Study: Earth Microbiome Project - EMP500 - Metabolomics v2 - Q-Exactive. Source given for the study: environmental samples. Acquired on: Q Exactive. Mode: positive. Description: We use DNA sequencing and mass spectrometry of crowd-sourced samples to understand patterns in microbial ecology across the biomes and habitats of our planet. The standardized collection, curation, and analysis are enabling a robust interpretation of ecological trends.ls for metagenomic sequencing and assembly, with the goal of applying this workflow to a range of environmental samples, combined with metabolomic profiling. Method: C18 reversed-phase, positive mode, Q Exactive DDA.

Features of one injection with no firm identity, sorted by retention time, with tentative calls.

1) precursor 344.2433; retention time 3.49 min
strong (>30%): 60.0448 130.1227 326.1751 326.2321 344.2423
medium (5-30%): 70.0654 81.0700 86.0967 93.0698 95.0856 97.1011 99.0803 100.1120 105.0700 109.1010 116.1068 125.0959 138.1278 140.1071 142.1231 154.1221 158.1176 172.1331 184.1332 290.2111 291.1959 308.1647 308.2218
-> Tentative composition C18H34NO5+. (p = 0.53).
Fragment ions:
- 60.0448: C2H6NO+
- 70.0654: C4H8N+
- 81.0700: C6H9+
- 86.0967: C5H12N+
- 93.0698: C7H9+
- 95.0856: C7H11+
- 97.1011: C7H13+
- 99.0803: C6H11O+
- 100.1120: C6H14N+
- 105.0700: C8H9+
- 109.1010: C8H13+
- 116.1068: C6H14NO+
- 125.0959: C8H13O+
- 130.1227: C7H16NO+
- 138.1278: C9H16N+
- 140.1071: C8H14NO+
- 142.1231: C8H16NO+
- 154.1221: C9H16NO+
- 158.1176: C8H16NO2+
- 172.1331: C9H18NO2+
- 184.1332: C10H18NO2+
- 290.2111: C18H28NO2+ loss of 3 H2O
- 291.1959: C18H27O3+ loss of 2 H2O + NH3
- 308.2218: C18H30NO3+ loss of 2 H2O
- 326.2321: C18H32NO4+ loss of H2O
- 344.2423: C18H34NO5+ precursor

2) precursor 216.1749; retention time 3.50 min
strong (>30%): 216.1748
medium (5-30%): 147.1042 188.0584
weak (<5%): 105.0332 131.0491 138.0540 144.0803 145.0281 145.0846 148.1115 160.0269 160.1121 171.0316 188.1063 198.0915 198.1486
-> Likely formula C15H21N ([M+H]+, ion C15H22N+). (p = 0.77).
Fragment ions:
- 147.1042: C10H13N+•
- 160.1121: C11H14N+ loss of C4H8
- 216.1748: C15H22N+ precursor

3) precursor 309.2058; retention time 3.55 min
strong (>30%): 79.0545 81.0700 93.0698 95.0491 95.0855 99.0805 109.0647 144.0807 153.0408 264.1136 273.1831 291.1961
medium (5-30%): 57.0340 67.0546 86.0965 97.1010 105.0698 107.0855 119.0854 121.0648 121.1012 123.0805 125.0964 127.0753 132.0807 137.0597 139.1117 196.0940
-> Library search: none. No confident formula. Mass differences fit H2O to 291.1961. By mass alone: 144.0807 C10H10N+, 139.1117 C9H15O+, 137.0597 C8H9O2+, 132.0807 C9H10N+, 127.0753 C7H11O2+, 125.0964 C8H13O+, 123.0805 C8H11O+, 121.0648 C8H9O+, 119.0854 C9H11+, 109.0647 C7H9O+, 107.0855 C8H11+, 105.0698 C8H9+, 99.0805 C6H11O+, 97.1010 C7H13+, 95.0855 C7H11+, 95.0491 C6H7O+, 93.0698 C7H9+, 86.0965 C5H12N+, 81.0700 C6H9+, 79.0545 C6H7+, 67.0546 C5H7+. Often a marker: 86.0965 (leucine or isoleucine immonium); isomers are possible.

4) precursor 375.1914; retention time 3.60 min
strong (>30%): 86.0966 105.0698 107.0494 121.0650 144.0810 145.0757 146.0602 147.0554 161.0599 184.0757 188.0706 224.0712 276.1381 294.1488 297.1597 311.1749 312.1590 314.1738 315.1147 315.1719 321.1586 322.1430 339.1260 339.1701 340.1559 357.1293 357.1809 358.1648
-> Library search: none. No confident formula. Mass differences fit NH3 to 358.1648, H2O to 357.1809, 2 H2O to 339.1701, 3 H2O to 321.1586. By mass alone: 145.0757 C9H9N2+, 144.0810 C10H10N+, 121.0650 C8H9O+, 107.0494 C7H7O+, 105.0698 C8H9+, 86.0966 C5H12N+.

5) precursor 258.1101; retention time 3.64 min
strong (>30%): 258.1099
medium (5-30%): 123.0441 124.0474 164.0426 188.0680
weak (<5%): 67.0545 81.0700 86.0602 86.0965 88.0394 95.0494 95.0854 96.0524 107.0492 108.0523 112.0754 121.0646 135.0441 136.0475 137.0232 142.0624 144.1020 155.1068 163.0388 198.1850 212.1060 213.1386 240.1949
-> Tentative composition C13H17NNaO3+. (p = 0.55).
Fragment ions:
- 67.0545: C5H7+
- 81.0700: C6H9+
- 86.0602: C4H8NO+
- 86.0965: C5H12N+
- 88.0394: C3H6NO2+
- 95.0494: C6H7O+
- 95.0854: C7H11+
- 107.0492: C7H7O+
- 112.0754: C6H10NO+
- 121.0646: C8H9O+
- 123.0441: C7H7O2+
- 135.0441: C8H7O2+
- 137.0232: C7H5O3+
- 142.0624: C8H9NNa+
- 144.1020: C7H14NO2+
- 155.1068: C9H15O2+
- 163.0388: C9H7O3+ loss of C4H10NNa
- 188.0680: C9H11NNaO2+ loss of C4H6O
- 258.1099: C13H17NNaO3+ precursor

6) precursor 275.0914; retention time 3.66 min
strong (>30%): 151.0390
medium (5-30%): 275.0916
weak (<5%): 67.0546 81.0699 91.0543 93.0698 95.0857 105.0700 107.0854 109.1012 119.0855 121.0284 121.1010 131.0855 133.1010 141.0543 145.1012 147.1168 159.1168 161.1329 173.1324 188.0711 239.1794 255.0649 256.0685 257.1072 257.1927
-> Likely formula C15H14O5 ([M+H]+, ion C15H15O5+). (p = 0.81).
Fragment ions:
- 151.0390: C8H7O3+
- 275.0916: C15H15O5+ precursor

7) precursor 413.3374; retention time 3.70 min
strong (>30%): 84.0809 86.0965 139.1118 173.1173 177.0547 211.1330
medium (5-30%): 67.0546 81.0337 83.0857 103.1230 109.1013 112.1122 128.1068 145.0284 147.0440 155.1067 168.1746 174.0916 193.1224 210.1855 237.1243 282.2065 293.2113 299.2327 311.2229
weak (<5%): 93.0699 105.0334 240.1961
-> Tentative composition C23H45N2O4+. This ion alone may not settle the call. (p = 0.69).
Fragment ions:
- 67.0546: C5H7+
- 81.0337: C5H5O+
- 83.0857: C6H11+
- 84.0809: C5H10N+
- 86.0965: C5H12N+
- 93.0699: C7H9+
- 103.1230: C5H15N2+
- 105.0334: C7H5O+
- 109.1013: C8H13+
- 112.1122: C7H14N+
- 128.1068: C7H14NO+
- 139.1118: C9H15O+
- 145.0284: C9H5O2+
- 147.0440: C9H7O2+
- 155.1067: C9H15O2+
- 168.1746: C11H22N+
- 173.1173: C9H17O3+
- 174.0916: C11H12NO+
- 177.0547: C10H9O3+
- 193.1224: C12H17O2+
- 210.1855: C13H24NO+
- 211.1330: C12H19O3+
- 240.1961: C14H26NO2+
- 282.2065: C16H28NO3+
- 299.2327: C16H31N2O3+

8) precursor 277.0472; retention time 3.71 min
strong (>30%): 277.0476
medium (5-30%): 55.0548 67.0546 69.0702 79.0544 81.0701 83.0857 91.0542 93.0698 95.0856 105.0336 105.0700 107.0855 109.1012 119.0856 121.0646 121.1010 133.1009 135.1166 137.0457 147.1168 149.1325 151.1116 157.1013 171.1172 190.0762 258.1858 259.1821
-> Tentative composition C12H14KO5+. (p = 0.55).
Fragment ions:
- 55.0548: C4H7+
- 67.0546: C5H7+
- 69.0702: C5H9+
- 79.0544: C6H7+
- 81.0701: C6H9+
- 83.0857: C6H11+
- 91.0542: C7H7+
- 93.0698: C7H9+
- 95.0856: C7H11+
- 105.0336: C7H5O+
- 105.0700: C8H9+
- 107.0855: C8H11+
- 109.1012: C8H13+
- 119.0856: C9H11+
- 121.0646: C8H9O+
- 133.1009: C10H13+
- 277.0476: C12H14KO5+ precursor

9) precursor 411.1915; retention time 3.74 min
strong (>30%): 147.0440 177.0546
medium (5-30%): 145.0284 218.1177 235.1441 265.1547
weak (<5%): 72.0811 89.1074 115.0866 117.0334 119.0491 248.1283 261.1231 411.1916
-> Likely COc1cc(C=CC(=O)NCCCCNC(=O)C=Cc2ccc(O)cc2)ccc1O (C23H26N2O5, [M+H]+). Likely class: Cinnamic acids and derivatives. (p = 0.73).
Fragment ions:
- 145.0284: C9H5O2+
- 147.0440: C9H7O2+ coumaroyl acylium
- 177.0546: C10H9O3+ feruloyl acylium
- 218.1177: C13H16NO2+ from *CCCCNC(=O)C=Cc1ccc(O)cc1
- 235.1441: C13H19N2O2+ from *NCCCCNC(=O)C=Cc1ccc(O)cc1
- 265.1547: C14H21N2O3+
- 411.1916: C23H27N2O5+ precursor
Possible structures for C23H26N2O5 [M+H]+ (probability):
- COc1cc(C=CC(=O)NCCCCNC(=O)C=Cc2ccc(O)cc2)ccc1O: 0.73
- Coumaroyl feruloylputrescine, COc1cc(C=CC(=O)N(CCCCN)C(=O)C=Cc2ccc(O)cc2)ccc1O: 0.04
- none of these: 0.23

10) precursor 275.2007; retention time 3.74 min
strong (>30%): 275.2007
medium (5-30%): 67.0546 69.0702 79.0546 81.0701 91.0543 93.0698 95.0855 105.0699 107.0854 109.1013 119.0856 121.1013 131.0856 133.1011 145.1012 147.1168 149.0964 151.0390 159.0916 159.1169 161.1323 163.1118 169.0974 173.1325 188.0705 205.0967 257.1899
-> The ion is C18H27O2+. (p = 1.00).
Fragment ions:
- 67.0546: C5H7+
- 69.0702: C5H9+
- 79.0546: C6H7+
- 81.0701: C6H9+
- 91.0543: C7H7+
- 93.0698: C7H9+
- 95.0855: C7H11+
- 105.0699: C8H9+
- 107.0854: C8H11+
- 109.1013: C8H13+
- 119.0856: C9H11+
- 131.0856: C10H11+
- 133.1011: C10H13+
- 145.1012: C11H13+
- 147.1168: C11H15+
- 149.0964: C10H13O+
- 159.1169: C12H15+
- 161.1323: C12H17+
- 163.1118: C11H15O+
- 173.1325: C13H17+
- 257.1899: C18H25O+ loss of H2O
- 275.2007: C18H27O2+ precursor

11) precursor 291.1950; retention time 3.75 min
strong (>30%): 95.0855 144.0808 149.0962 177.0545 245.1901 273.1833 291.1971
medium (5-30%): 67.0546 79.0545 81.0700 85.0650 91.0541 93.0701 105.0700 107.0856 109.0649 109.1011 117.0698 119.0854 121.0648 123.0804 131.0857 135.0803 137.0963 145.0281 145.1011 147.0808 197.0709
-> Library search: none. No confident formula. Mass differences fit H2O to 273.1833, CH2O2 to 245.1901. By mass alone: 149.0962 C10H13O+, 145.1011 C11H13+, 137.0963 C9H13O+, 135.0803 C9H11O+, 131.0857 C10H11+, 123.0804 C8H11O+, 121.0648 C8H9O+, 119.0854 C9H11+, 117.0698 C9H9+, 109.1011 C8H13+, 109.0649 C7H9O+, 107.0856 C8H11+, 105.0700 C8H9+, 95.0855 C7H11+, 93.0701 C7H9+, 91.0541 C7H7+, 85.0650 C5H9O+, 81.0700 C6H9+, 79.0545 C6H7+, 67.0546 C5H7+. Often a marker: 91.0541 (benzyl or tropylium); isomers are possible.

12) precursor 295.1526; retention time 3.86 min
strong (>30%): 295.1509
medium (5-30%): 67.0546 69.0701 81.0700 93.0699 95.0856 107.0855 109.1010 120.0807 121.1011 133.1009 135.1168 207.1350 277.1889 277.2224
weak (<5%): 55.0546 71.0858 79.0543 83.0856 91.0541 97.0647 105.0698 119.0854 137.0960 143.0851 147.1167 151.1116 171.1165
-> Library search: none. No confident formula. Mass differences fit C6H10O5 to 133.1009. By mass alone: 171.1165 C13H15+, 151.1116 C10H15O+, 147.1167 C11H15+, 143.0851 C11H11+, 137.0960 C9H13O+, 135.1168 C10H15+, 133.1009 C10H13+, 120.0807 C8H10N+, 119.0854 C9H11+, 109.1010 C8H13+, 107.0855 C8H11+, 105.0698 C8H9+, 97.0647 C6H9O+, 95.0856 C7H11+, 93.0699 C7H9+, 91.0541 C7H7+, 83.0856 C6H11+, 81.0700 C6H9+, 79.0543 C6H7+, 71.0858 C5H11+, 69.0701 C5H9+, 67.0546 C5H7+, 55.0546 C4H7+. Often a marker: 120.0807 (phenylalanine immonium), 91.0541 (benzyl or tropylium); isomers are possible.

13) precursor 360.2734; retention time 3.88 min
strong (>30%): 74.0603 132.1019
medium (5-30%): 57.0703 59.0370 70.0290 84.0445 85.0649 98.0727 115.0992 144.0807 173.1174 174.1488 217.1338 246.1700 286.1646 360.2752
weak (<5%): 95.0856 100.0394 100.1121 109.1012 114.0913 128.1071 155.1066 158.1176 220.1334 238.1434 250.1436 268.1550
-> Tentative composition C19H38NO5+. This scan alone may not settle the call. (p = 0.61).
Fragment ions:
- 57.0703: C4H9+
- 70.0290: C3H4NO+
- 74.0603: C3H8NO+
- 84.0445: C4H6NO+
- 85.0649: C5H9O+
- 100.0394: C4H6NO2+
- 114.0913: C6H12NO+
- 132.1019: C6H14NO2+
- 144.0807: C10H10N+
- 173.1174: C9H17O3+
- 174.1488: C9H20NO2+
- 246.1700: C12H24NO4+
- 360.2752: C19H38NO5+ precursor

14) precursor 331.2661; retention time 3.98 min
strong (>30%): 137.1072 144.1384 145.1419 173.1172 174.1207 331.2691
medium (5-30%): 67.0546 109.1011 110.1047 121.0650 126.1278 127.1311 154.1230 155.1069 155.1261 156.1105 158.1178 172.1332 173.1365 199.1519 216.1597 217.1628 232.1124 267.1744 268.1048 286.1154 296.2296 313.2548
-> Tentative composition C18H36NO4+. What was isolated is the M+1 isotope of that ion.

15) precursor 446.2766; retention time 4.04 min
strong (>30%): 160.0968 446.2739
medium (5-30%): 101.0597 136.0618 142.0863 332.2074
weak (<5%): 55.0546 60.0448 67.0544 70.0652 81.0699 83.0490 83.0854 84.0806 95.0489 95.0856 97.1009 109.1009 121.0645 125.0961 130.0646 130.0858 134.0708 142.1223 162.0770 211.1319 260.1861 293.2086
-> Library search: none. Formula candidates: C23H36N5O4+ (97% of fragment height). By mass alone: 160.0968 C7H14NO3+, 142.0863 C7H12NO2+, 136.0618 C5H6N5+, 101.0597 C5H9O2+, 60.0448 C2H6NO+. Often a marker: 136.0618 (protonated adenine); isomers are possible.

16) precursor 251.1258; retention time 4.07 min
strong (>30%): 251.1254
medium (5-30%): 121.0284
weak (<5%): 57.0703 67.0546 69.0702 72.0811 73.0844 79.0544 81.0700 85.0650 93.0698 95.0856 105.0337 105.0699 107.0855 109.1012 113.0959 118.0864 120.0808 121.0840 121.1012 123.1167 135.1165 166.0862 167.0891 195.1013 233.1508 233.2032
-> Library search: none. No confident formula. By mass alone: 135.1165 C10H15+, 123.1167 C9H15+, 120.0808 C8H10N+, 118.0864 C5H12NO2+, 113.0959 C7H13O+, 109.1012 C8H13+, 107.0855 C8H11+, 105.0699 C8H9+, 95.0856 C7H11+, 93.0698 C7H9+, 85.0650 C5H9O+, 81.0700 C6H9+, 79.0544 C6H7+, 72.0811 C4H10N+, 69.0702 C5H9+, 67.0546 C5H7+, 57.0703 C4H9+.

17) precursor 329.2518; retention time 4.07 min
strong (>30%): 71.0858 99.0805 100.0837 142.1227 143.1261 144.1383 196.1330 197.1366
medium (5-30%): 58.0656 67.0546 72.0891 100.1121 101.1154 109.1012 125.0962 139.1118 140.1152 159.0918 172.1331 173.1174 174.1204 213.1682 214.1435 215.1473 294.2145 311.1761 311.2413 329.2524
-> The ion is C18H34NO4+. What was isolated is the M+1 isotope of that ion. (p = 0.94)

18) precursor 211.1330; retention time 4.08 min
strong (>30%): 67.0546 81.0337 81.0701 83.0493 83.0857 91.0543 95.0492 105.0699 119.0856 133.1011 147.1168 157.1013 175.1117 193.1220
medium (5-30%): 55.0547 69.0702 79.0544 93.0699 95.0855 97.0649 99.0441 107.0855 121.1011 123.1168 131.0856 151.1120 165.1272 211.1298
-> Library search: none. No confident formula. Mass differences fit H2O to 193.1220, 2 H2O to 175.1117, 3 H2O to 157.1013, CH2O2 + H2O to 147.1168. By mass alone: 165.1272 C11H17O+, 151.1120 C10H15O+, 147.1168 C11H15+, 133.1011 C10H13+, 123.1168 C9H15+, 119.0856 C9H11+, 107.0855 C8H11+, 105.0699 C8H9+, 99.0441 C5H7O2+, 97.0649 C6H9O+, 95.0855 C7H11+, 95.0492 C6H7O+, 93.0699 C7H9+, 91.0543 C7H7+, 83.0857 C6H11+, 83.0493 C5H7O+, 81.0701 C6H9+, 81.0337 C5H5O+, 79.0544 C6H7+, 69.0702 C5H9+, 67.0546 C5H7+, 55.0547 C4H7+. Often a marker: 91.0543 (benzyl or tropylium); isomers are possible.

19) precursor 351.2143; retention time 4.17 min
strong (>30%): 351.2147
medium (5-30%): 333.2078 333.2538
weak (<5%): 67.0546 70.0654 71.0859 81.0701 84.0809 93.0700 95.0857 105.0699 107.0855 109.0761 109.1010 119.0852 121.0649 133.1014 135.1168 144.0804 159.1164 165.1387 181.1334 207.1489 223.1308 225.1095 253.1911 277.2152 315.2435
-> Tentative composition C18H32NaO5+. This ion alone may not settle the call.
